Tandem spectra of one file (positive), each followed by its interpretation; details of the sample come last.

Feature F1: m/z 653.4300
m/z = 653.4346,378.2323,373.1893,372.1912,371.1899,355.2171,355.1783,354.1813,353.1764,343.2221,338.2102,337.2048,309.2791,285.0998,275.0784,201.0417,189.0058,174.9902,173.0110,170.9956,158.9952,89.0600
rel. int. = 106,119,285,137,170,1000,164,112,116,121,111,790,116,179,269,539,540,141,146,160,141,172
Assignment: Low-mass fragments fit 89.0600 C4H9O2+. Tentative formulas, best first: C35H62N2O7P+ (92% of fragment height). Elutes at 8.0 min.

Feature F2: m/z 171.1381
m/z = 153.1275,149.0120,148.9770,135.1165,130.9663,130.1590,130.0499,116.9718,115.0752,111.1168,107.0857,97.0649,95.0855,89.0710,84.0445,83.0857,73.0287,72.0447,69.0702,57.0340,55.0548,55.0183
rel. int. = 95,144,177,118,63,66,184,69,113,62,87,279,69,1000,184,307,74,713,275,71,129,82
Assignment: Ion C10H19O2+, likely [M+H]+ of C10H18O2; structure open. Elutes at 8.0 min.

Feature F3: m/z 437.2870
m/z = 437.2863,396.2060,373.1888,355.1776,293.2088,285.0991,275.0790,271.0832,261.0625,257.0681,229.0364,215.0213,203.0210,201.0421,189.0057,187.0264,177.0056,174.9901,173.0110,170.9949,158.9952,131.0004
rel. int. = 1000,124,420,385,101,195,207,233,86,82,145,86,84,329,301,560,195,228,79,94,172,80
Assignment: Composition C23H42NaO6+; not identified further. This ion alone may not settle the call. Much of the strong signal is not assigned to this ion. Elutes at 8.0 min.

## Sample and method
Source: Escherichia coli
Acquired on: Q Exactive
Preparation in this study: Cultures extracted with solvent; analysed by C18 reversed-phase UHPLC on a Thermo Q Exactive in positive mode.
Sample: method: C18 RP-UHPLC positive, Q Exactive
Data set: cheese cultures - Jan 2018
Keywords: cheese, bacteria, fungi, untargeted
MassIVE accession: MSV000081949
